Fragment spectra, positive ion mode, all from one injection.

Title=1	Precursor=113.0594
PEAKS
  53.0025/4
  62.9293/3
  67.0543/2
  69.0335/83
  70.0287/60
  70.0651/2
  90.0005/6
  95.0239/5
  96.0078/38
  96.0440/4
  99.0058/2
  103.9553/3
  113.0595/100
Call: The ion is C6H9O2+. RT = 6.0 min

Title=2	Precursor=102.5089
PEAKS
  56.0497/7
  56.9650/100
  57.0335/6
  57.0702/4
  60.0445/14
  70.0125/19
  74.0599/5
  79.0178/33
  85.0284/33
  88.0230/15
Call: No confident match or formula. RT = 6.1 min

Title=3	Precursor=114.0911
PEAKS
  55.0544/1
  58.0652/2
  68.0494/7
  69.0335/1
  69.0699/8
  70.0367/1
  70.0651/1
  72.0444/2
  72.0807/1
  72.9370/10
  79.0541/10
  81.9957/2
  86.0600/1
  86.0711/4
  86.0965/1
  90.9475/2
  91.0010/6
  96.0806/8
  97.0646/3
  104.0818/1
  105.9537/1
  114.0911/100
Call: Likely formula C6H11NO ([M+H]+, ion C6H12NO+). Confidence 0.77. RT = 6.0 min.
Ranked candidates: 0.34 Caprolactam, OC1=NCCCCC1 as [M+H]+ | 0.04 Aminocaproic acid, NCCCCCC(=O)O as [M+H-H2O]+ | 0.62 none of these
Peak assignments: 55.0544: C4H7+ loss of C2H5NO | 58.0652: C3H8N+ loss of C3H4O | 68.0494: C4H6N+ loss of C2H6O | 69.0335: C4H5O+ loss of C2H7N | 69.0699: C5H9+ loss of CH3NO | 70.0651: C4H8N+ loss of C2H4O | 72.0444: C3H6NO+ loss of C3H6 | 72.0807: C4H10N+ loss of C2H2O | 79.0541: C6H7+ loss of H2O + NH3 | 86.0600: C4H8NO+ loss of C2H4 | 86.0965: C5H12N+ loss of CO | 96.0806: C6H10N+ loss of H2O | 97.0646: C6H9O+ loss of NH3 | 114.0911: C6H12NO+ (precursor)

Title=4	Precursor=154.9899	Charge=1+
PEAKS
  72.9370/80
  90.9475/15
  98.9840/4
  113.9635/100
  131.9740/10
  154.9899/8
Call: Reads as inorganic or metal-containing ion. Confidence 0.80. RT = 6.0 min

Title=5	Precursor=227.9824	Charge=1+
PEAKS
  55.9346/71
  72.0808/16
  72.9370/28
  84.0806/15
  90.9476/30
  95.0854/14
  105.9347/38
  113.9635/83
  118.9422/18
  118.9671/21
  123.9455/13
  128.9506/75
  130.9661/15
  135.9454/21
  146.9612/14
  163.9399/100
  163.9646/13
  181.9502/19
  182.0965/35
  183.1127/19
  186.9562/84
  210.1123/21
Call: Reads as inorganic or metal-containing ion. Confidence 0.80. RT = 6.1 min

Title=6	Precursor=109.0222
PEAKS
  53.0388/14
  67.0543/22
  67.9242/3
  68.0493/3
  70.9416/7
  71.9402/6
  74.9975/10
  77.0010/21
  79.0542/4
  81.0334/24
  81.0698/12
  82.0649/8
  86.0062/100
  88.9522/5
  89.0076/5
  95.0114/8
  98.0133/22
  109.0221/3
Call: Unassigned. RT = 6.1 min

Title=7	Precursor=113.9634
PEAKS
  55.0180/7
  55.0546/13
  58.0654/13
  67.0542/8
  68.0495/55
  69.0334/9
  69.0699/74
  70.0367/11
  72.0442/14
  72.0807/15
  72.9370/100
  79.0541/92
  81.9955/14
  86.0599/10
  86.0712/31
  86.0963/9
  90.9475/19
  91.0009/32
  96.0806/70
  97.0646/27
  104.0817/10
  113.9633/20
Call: Probably not a sample metabolite as such: iron adduct ion, FeC2H4NO+. This scan alone may not settle the call. Confidence 0.95. RT = 6.1 min

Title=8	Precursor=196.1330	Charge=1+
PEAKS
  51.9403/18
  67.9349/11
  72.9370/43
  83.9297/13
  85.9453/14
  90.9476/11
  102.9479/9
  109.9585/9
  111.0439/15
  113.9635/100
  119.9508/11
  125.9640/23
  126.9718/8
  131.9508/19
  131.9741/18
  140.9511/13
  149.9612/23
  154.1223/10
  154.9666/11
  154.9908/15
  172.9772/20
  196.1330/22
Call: Best ion formula, uncertain: C11H18NO2+. Another ion of the same compound would help confirm this. Some main peaks are unassigned, so the spectrum may be mixed. RT = 6.1 min

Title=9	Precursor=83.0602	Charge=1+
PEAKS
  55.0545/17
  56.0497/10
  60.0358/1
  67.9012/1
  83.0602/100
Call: Likely formula C4H6N2 ([M+H]+, ion C4H7N2+). RT = 6.0 min

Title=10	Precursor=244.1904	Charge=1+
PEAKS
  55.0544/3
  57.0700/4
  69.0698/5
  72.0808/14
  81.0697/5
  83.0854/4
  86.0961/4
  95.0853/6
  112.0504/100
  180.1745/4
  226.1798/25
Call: Likely formula C13H25NO3 ([M+H]+, ion C13H26NO3+). RT = 6.0 min

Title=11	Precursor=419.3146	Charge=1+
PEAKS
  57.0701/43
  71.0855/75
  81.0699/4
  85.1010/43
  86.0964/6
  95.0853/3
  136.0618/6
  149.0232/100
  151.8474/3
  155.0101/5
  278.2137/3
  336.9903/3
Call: Likely formula C26H42O4 ([M+H]+, ion C26H43O4+). Class: Benzene and substituted derivatives. Confidence 0.97. RT = 5.9 min.
Ranked candidates for C26H42O4 [M+H]+: 0.30 Diisononyl phthalate, CC(C)CCCCCCOC(=O)c1ccccc1C(=O)OCCCCCCC(C)C | 0.05 Bis(3,5,5-trimethylhexyl) phthalate, CC(CCOC(=O)c1ccccc1C(=O)OCCC(C)CC(C)(C)C)CC(C)(C)C | 0.03 bis(2,4-dimethylheptyl) benzene-1,2-dicarboxylate, CCCC(C)CC(C)COC(=O)c1ccccc1C(=O)OCC(C)CC(C)CCC | 0.62 none of these
Peak assignments: 57.0701: C4H9+ | 71.0855: C5H11+ | 85.1010: C6H13+ | 149.0232: C8H5O3+

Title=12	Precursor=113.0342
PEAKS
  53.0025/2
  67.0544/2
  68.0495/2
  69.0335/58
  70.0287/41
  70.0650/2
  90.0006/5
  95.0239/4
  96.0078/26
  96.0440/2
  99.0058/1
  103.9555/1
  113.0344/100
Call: The ion is C4H5N2O2+. Class: Diazines. Confidence 1.00. RT = 6.1 min.
Peak assignments: 53.0025: C3HO+ loss of CH4N2O | 70.0287: C3H4NO+ loss of HNCO | 95.0239: C4H3N2O+ loss of H2O | 96.0078: C4H2NO2+ loss of NH3 | 113.0344: C4H5N2O2+ (precursor)

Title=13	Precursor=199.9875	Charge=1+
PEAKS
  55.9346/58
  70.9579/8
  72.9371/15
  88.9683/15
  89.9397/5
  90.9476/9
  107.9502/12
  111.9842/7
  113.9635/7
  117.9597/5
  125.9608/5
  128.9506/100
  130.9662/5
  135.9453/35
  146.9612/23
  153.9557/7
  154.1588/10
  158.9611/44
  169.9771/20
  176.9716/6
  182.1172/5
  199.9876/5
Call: Reads as inorganic or metal-containing ion. Confidence 0.80. RT = 5.9 min

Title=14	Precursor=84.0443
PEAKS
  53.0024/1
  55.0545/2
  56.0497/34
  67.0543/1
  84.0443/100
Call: Likely formula C4H5NO ([M+H]+, ion C4H6NO+). Confidence 0.80. RT = 6.1 min.
Peak assignments: 56.0497: C3H6N+ loss of CO | 84.0443: C4H6NO+ (precursor)

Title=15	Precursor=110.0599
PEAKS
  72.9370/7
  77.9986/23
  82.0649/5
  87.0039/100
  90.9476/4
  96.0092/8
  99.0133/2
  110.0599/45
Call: Best ion formula, uncertain: C6H8NO+. Some main peaks are unassigned, so the spectrum may be mixed. RT = 6.1 min

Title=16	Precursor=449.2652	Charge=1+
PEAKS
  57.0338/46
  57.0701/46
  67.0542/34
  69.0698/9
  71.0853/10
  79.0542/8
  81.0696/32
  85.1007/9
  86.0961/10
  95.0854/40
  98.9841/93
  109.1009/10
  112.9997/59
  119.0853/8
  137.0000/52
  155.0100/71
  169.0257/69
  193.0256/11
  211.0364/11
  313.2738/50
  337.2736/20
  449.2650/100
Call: Small ions: 119.0853 C9H11+, 109.1009 C8H13+, 95.0854 C7H11+, 86.0961 C5H12N+, 85.1007 C6H13+, 81.0696 C6H9+, 79.0542 C6H7+, 71.0853 C5H11+, 69.0698 C5H9+, 67.0542 C5H7+, 57.0701 C4H9+, 57.0338 C3H5O+. RT = 5.9 min

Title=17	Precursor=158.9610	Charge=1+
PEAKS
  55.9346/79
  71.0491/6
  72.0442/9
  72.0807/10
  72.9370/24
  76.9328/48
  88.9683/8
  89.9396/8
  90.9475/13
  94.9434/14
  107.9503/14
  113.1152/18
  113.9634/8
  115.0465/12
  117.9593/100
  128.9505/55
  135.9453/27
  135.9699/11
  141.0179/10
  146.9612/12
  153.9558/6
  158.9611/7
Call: Reads as inorganic or metal-containing ion. Confidence 0.80. RT = 6.0 min

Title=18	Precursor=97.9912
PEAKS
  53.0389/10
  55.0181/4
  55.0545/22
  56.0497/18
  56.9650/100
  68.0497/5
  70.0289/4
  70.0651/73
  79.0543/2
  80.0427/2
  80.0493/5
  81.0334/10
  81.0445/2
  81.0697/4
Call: Unknown. RT = 5.9 min

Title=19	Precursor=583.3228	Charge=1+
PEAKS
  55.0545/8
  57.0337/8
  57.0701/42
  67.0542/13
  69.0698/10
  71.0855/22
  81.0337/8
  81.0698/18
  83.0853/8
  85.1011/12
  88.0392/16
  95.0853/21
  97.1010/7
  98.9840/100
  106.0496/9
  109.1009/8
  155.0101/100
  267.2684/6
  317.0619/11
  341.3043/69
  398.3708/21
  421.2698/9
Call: Probably LPI 18:0, C27H53O12P, as [M+H-H2O]+. Confidence 0.85. RT = 5.9 min.
Peak assignments: 55.0545: C4H7+ | 57.0337: C3H5O+ | 57.0701: C4H9+ | 67.0542: C5H7+ | 69.0698: C5H9+ | 71.0855: C5H11+ | 81.0337: C5H5O+ | 81.0698: C6H9+ | 83.0853: C6H11+ | 85.1011: C6H13+ | 95.0853: C7H11+ | 97.1010: C7H13+ | 98.9840: H4O4P+ | 109.1009: C8H13+ | 155.0101: C3H8O5P+ | 267.2684: C18H35O+ | 317.0619: C9H18O10P+ | 341.3043: C21H41O3+ | 421.2698: C21H42O6P+ loss of C6H10O5

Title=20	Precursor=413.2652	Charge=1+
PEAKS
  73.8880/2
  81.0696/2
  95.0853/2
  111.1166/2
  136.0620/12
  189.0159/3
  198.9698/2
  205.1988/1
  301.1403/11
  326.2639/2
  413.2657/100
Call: Best ion formula, uncertain: C24H38NaO4+. Class: Benzene and substituted derivatives. Confidence 0.86. RT = 6.1 min.
Peak assignments: 81.0696: C6H9+ | 95.0853: C7H11+ | 111.1166: C8H15+ | 189.0159: C8H6NaO4+ | 301.1403: C16H22NaO4+ loss of C8H16 | 413.2657: C24H38NaO4+ (precursor)

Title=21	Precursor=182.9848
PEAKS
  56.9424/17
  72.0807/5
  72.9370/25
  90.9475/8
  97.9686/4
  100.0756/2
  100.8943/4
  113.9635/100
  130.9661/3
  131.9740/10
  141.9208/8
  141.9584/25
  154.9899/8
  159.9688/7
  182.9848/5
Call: Reads as inorganic or metal-containing ion. Confidence 0.80. RT = 5.9 min

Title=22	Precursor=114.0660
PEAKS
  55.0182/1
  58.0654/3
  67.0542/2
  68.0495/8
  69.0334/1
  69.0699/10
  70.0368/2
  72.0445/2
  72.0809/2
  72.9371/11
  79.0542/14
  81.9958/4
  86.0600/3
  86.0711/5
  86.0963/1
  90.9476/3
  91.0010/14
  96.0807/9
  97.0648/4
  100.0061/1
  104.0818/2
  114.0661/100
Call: The ion is C4H8N3O+. This scan alone may not settle the call. RT = 5.9 min

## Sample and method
Organism: Mus musculus
Acquired on: Q Exactive
Preparation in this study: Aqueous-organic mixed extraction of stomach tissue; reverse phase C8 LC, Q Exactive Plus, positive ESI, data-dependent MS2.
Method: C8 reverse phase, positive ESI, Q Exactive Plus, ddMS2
Time: 12 days
Stomach position: middle
Health: Chagas disease (infected)
Material: stomach tissue
Study: Mice GIMap Stomach Positive
